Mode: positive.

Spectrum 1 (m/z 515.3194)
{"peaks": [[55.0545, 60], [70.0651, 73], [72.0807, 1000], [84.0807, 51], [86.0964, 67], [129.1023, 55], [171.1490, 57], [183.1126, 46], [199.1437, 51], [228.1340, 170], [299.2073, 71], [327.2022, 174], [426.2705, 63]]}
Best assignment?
Fragment formulas: 327.2022 C15H27N4O4+, 299.2073 C14H27N4O3+, 228.1340 C10H18N3O3+, 86.0964 C5H12N+, 72.0807 C4H10N+, 70.0651 C4H8N+. C23H43N6O7+; most likely C23H42N6O7 as [M+H]+. No structure assigned. (p = 0.81). Retention 3.7 min.
Ranked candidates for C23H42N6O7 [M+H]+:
  CC(NC(=O)C(NC(=O)C(C)NC(=O)CNC(=O)C(NC(=O)C(N)C(C)C)C(C)C)C(C)C)C(=O)O (in silico), p=0.13
  something else, p=0.87

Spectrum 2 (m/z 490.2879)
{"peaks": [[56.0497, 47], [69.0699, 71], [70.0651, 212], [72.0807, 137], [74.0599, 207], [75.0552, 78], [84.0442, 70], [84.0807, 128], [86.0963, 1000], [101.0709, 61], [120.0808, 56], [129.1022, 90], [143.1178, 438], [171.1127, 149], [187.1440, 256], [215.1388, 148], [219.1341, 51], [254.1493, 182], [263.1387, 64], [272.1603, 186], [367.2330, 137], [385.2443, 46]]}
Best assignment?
Tentative composition C21H40N5O8+. (p = 0.58). Retention 3.8 min.

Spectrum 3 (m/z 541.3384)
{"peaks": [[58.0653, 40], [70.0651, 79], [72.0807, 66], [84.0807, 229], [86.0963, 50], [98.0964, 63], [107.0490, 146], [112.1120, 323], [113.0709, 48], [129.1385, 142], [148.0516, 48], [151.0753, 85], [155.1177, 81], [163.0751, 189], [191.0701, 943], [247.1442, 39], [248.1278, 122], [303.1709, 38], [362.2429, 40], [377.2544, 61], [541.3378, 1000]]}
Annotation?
Peaks explained: 191.0701 C11H11O3+, 112.1120 C7H14N+. C30H45N4O5+; most likely C30H44N4O5 as [M+H]+. No structure assigned. (p = 0.88). Retention 3.6 min.

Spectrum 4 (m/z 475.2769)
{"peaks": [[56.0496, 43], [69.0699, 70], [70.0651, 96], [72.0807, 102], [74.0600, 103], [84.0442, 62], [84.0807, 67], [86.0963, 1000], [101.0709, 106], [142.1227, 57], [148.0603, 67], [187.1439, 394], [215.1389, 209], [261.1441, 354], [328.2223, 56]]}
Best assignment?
Assigned ions: 261.1441 C11H21N2O5+, 215.1389 C10H19N2O3+, 187.1439 C9H19N2O2+, 86.0963 C5H12N+. C21H39N4O8+; most likely C21H38N4O8 as [M+H]+. No structure assigned. (p = 0.90). Retention 3.6 min.

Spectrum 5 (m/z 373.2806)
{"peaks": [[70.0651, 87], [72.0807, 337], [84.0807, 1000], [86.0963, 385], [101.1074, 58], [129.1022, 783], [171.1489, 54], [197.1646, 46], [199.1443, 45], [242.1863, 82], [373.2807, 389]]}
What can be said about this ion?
Fragment formulas: 129.1022 C6H13N2O+, 84.0807 C5H10N+. [M+H]+ of C18H36N4O4; a weak lead is Lys-Ile-Leu, CCC(C)C(NC(=O)C(N)CCCCN)C(=O)NC(CC(C)C)C(=O)O or something close to it. (p = 0.52). Retention 3.6 min.

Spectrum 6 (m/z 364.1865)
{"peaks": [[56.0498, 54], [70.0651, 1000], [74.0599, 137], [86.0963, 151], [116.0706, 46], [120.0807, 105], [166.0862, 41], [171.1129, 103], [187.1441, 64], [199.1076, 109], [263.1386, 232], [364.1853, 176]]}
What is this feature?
Likely Thr-Pro-Phe, CC(O)C(N)C(=O)N1CCCC1C(=O)NC(Cc1ccccc1)C(=O)O or a close isomer (C18H25N3O5, [M+H]+). (p = 0.73). Retention 3.7 min.
Ranked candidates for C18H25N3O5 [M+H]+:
  Thr-Pro-Phe, CC(O)C(N)C(=O)N1CCCC1C(=O)NC(Cc1ccccc1)C(=O)O, p=0.73
  something else, p=0.27

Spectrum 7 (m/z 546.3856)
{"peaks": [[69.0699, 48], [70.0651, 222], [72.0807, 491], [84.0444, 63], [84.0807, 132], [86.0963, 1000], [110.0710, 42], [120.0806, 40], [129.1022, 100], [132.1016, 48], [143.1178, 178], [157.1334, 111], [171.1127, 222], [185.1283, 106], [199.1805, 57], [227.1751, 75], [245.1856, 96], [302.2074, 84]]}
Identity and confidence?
Low-mass fragments fit 171.1127 C8H15N2O2+, 86.0963 C5H12N+, 72.0807 C4H10N+. Formula candidates: C26H52N5O7+ (score 0.08, explains 100%). Retention 3.7 min.

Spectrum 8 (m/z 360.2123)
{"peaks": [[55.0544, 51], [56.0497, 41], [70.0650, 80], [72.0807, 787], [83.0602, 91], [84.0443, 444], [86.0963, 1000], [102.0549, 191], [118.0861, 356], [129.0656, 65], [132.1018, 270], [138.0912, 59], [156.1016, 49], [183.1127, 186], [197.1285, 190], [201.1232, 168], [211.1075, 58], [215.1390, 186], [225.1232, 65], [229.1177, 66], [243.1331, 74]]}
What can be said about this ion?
Fragment formulas: 132.1018 C6H14NO2+, 118.0861 C5H12NO2+, 102.0549 C4H8NO2+, 86.0963 C5H12N+, 84.0443 C4H6NO+, 72.0807 C4H10N+. [M+H]+ of C16H29N3O6; a weak lead is Glu-Val-Leu, CC(C)CC(NC(=O)C(NC(=O)C(N)CCC(=O)O)C(C)C)C(=O)O or something close to it. Class: Polypeptides. (p = 0.52). Retention 3.7 min.
Ranked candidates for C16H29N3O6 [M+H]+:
  Glu-Val-Ile, CCC(C)C(NC(=O)C(NC(=O)C(N)CCC(=O)O)C(C)C)C(=O)O, p=0.30
  Glu-Val-Leu, CC(C)CC(NC(=O)C(NC(=O)C(N)CCC(=O)O)C(C)C)C(=O)O, p=0.10
  something else, p=0.60

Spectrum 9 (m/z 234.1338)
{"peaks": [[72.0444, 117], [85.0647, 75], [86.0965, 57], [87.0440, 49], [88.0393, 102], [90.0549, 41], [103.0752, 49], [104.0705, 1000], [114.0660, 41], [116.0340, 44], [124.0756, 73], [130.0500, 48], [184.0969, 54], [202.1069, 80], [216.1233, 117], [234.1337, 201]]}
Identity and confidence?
Mass differences fit H2O to 216.1233. Peaks explained: 216.1233 C10H18NO4+, 202.1069 C9H16NO4+, 104.0705 C4H10NO2+, 88.0393 C3H6NO2+, 85.0647 C5H9O+, 72.0444 C3H6NO+. [M+H]+ of C10H19NO5; best candidate, uncertain: Methyl pantothenate, COC(=O)CCNC(=O)C(O)C(C)(C)CO. Class: Carboxylic acids and derivatives. (p = 0.64). Retention 3.6 min.
Ranked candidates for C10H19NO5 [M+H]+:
  Methyl pantothenate, COC(=O)CCNC(=O)C(O)C(C)(C)CO, p=0.64
  something else, p=0.36

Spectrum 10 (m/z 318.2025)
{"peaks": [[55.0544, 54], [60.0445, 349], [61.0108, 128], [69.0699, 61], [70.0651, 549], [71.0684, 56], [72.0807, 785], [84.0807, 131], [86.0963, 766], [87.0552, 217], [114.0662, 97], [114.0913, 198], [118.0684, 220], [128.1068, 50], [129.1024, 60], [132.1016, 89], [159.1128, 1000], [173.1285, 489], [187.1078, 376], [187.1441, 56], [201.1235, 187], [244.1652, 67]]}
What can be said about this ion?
Main product ions: 187.1078 C8H15N2O3+, 173.1285 C8H17N2O2+, 159.1128 C7H15N2O2+, 86.0963 C5H12N+, 72.0807 C4H10N+, 70.0651 C4H8N+. [M+H]+ of C14H27N3O5; a weak lead is Ser-Val-Leu, CC(C)CC(NC(=O)C(NC(=O)C(N)CO)C(C)C)C(=O)O or something close to it. (p = 0.51). Retention 3.6 min.
Ranked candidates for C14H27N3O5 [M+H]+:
  Ser-Val-Ile, CCC(C)C(NC(=O)C(NC(=O)C(N)CO)C(C)C)C(=O)O, p=0.20
  Ser-Val-Leu, CC(C)CC(NC(=O)C(NC(=O)C(N)CO)C(C)C)C(=O)O, p=0.15
  Ser-Leu-Val, CC(C)CC(NC(=O)C(N)CO)C(=O)NC(C(=O)O)C(C)C, p=0.07
  something else, p=0.58

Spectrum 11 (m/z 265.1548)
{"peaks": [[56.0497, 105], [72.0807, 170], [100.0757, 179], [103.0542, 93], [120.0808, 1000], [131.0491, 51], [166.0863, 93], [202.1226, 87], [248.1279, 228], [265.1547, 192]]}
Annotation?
Mass differences fit NH3 to 248.1279. [M+H]+ of C14H20N2O3, probably 2-(5-aminopentanoylamino)-3-phenylpropanoic acid, NCCCCC(=O)NC(Cc1ccccc1)C(=O)O. (p = 0.74). Retention 3.5 min.
Ranked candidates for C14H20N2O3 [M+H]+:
  2-(5-aminopentanoylamino)-3-phenylpropanoic acid, NCCCCC(=O)NC(Cc1ccccc1)C(=O)O, p=0.74
  something else, p=0.26

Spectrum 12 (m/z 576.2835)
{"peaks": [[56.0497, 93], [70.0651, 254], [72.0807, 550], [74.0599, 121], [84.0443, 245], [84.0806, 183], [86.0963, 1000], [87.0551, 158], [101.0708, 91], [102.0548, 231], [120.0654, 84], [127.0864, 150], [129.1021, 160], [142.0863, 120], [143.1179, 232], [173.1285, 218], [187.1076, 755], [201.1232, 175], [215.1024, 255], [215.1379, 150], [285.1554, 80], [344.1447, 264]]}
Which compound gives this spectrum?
Low-mass fragments fit 86.0963 C5H12N+, 72.0807 C4H10N+, 70.0651 C4H8N+. Formula candidates: C28H42N5O6S+ (score 0.09, explains 100%). Retention 3.7 min.

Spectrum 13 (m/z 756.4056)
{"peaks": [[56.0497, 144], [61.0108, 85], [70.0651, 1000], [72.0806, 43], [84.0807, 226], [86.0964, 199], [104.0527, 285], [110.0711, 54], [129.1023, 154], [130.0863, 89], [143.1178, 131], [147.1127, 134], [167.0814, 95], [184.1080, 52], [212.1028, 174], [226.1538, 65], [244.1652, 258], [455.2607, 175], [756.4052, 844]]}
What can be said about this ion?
Peaks explained: 244.1652 C11H22N3O3+, 104.0527 C4H10NS+, 70.0651 C4H8N+. Tentative composition C33H58N9O9S+. (p = 0.77). Retention 3.6 min.

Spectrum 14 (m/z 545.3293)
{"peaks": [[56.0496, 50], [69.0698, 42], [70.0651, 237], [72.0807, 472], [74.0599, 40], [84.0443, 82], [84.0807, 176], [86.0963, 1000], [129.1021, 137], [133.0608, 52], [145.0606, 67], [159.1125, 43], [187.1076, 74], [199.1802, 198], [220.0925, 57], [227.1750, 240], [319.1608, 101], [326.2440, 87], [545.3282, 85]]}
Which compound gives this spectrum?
Peaks explained: 227.1750 C12H23N2O2+, 86.0963 C5H12N+, 72.0807 C4H10N+. Tentative composition C24H45N6O8+. (p = 0.69). Retention 3.7 min.

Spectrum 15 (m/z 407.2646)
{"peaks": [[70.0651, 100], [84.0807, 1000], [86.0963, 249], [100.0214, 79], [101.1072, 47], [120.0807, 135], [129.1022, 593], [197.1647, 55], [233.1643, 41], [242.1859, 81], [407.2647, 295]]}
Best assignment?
Assigned ions: 129.1022 C6H13N2O+, 84.0807 C5H10N+. C21H35N4O4+; most likely C21H34N4O4 as [M+H]+. No structure assigned. (p = 0.98). Retention 3.8 min.
Ranked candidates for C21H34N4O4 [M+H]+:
  Lys-Leu-Phe, CC(C)CC(NC(=O)C(N)CCCCN)C(=O)NC(Cc1ccccc1)C(=O)O, p=0.17
  Lys-Ile-Phe, CCC(C)C(NC(=O)C(N)CCCCN)C(=O)NC(Cc1ccccc1)C(=O)O, p=0.12
  Leu-Lys-Phe, CC(C)CC(N)C(=O)NC(CCCCN)C(=O)NC(Cc1ccccc1)C(=O)O, p=0.05
  something else, p=0.66

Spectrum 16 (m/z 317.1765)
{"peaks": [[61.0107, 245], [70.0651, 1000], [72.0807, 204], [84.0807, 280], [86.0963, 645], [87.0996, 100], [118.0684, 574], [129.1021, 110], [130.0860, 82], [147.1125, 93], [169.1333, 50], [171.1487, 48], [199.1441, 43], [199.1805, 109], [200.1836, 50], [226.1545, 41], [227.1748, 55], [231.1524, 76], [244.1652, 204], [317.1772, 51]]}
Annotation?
Low-mass fragments fit 86.0963 C5H12N+, 84.0807 C5H10N+, 70.0651 C4H8N+. Retention 3.6 min.

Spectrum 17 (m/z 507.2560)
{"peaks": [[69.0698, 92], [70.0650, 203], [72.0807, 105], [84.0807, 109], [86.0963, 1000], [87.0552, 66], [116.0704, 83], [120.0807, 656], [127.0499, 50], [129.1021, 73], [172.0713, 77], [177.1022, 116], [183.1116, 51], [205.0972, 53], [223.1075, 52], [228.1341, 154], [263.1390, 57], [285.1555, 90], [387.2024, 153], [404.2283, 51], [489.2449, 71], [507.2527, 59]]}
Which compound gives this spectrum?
Tentative composition C23H35N6O7+. Another ion of the same compound would help confirm this. (p = 0.54). Retention 3.7 min.

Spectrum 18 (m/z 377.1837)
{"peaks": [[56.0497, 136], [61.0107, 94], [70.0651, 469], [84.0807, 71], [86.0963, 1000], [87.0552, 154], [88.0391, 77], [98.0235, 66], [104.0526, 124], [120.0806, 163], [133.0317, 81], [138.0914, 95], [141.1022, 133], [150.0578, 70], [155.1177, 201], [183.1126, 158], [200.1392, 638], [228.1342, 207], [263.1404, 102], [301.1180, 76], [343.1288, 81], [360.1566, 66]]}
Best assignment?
Low-mass fragments fit 155.1177 C8H15N2O+, 86.0963 C5H12N+, 70.0651 C4H8N+. Formula candidates: C15H29N4O5S+ (score 0.34, explains 89%). Retention 3.7 min.

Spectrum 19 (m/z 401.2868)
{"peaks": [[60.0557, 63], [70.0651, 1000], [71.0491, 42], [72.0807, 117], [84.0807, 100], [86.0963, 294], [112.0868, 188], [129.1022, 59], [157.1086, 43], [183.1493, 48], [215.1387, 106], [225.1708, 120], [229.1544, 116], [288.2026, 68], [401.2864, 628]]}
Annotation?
Peaks explained: 86.0963 C5H12N+, 70.0651 C4H8N+. C18H37N6O4+; most likely C18H36N6O4 as [M+H]+. No structure assigned. (p = 0.96). Retention 3.6 min.
Ranked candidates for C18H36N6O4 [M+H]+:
  Arg-Ile-Ile, CCC(C)C(NC(=O)C(NC(=O)C(N)CCCN=C(N)N)C(C)CC)C(=O)O, p=0.08
  Arg-Ile-Leu, CCC(C)C(NC(=O)C(N)CCCN=C(N)N)C(=O)NC(CC(C)C)C(=O)O, p=0.04
  Arg-Leu-Ile, CCC(C)C(NC(=O)C(CC(C)C)NC(=O)C(N)CCCN=C(N)N)C(=O)O, p=0.04
  something else, p=0.84

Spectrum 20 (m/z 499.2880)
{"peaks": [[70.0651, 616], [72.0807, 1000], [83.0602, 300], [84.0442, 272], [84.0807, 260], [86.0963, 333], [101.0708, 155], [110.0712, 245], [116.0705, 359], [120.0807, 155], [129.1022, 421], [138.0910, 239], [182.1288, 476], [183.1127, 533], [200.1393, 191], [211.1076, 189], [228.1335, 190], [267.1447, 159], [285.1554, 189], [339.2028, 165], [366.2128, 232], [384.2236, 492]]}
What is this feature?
Main product ions: 72.0807 C4H10N+, 70.0651 C4H8N+. C22H39N6O7+; most likely C22H38N6O7 as [M+H]+. No structure assigned. (p = 0.84). Retention 3.7 min.
Ranked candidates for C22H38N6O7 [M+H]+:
  CC(C)C(NC(=O)C(N)CCC(N)=O)C(=O)NCC(=O)NC(C(=O)N1CCCC1C(=O)O)C(C)C (in silico), p=0.12
  something else, p=0.88

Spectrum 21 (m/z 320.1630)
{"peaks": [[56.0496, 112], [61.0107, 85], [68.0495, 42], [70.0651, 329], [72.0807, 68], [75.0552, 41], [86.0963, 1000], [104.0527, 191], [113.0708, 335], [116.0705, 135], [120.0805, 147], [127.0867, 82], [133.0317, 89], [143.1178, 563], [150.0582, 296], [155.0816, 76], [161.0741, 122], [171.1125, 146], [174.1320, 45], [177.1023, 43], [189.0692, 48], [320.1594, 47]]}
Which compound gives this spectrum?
Main product ions: 143.1178 C7H15N2O+, 86.0963 C5H12N+. Tentative composition C16H22N3O4+. (p = 0.72). Retention 3.7 min.
Ranked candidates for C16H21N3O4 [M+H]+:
  Pro-Gly-Phe, O=C(CNC(=O)C1CCCN1)NC(Cc1ccccc1)C(=O)O, p=0.13
  Phe-Pro-Gly, NC(Cc1ccccc1)C(=O)N1CCCC1C(=O)NCC(=O)O, p=0.08
  Gly-Pro-Phe, NCC(=O)N1CCCC1C(=O)NC(Cc1ccccc1)C(=O)O, p=0.06
  something else, p=0.73

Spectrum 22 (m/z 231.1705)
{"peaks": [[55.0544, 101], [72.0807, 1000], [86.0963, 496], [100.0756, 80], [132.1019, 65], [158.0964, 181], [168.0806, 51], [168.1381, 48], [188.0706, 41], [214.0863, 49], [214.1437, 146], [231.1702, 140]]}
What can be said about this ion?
Mass differences fit NH3 to 214.1437. Assigned ions: 214.1437 C11H20NO3+, 86.0963 C5H12N+, 72.0807 C4H10N+. C11H23N2O3+; most likely C11H22N2O3 as [M+H]+. No structure assigned. Class: Carboxylic acids and derivatives. (p = 0.99). Retention 3.5 min.
Ranked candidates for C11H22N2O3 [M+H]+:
  Valylleucine, CC(C)CC(NC(=O)C(N)C(C)C)C(=O)O, p=0.20
  ValylIsoleucine, CCC(C)C(NC(=O)C(N)C(C)C)C(=O)O, p=0.08
  2-(5-aminopentanoylamino)-4-methylpentanoic acid, CC(C)CC(NC(=O)CCCCN)C(=O)O, p=0.05
  something else, p=0.67

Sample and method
Species: Mus musculus
Mass spectrometer: Q Exactive
Material: feces
Genotype: heterozygous Baat knockout
Extract: 70% methanol
Data set: BAAT knockout mouse metabolome
Keywords: Mouse, bile acid, BAAT
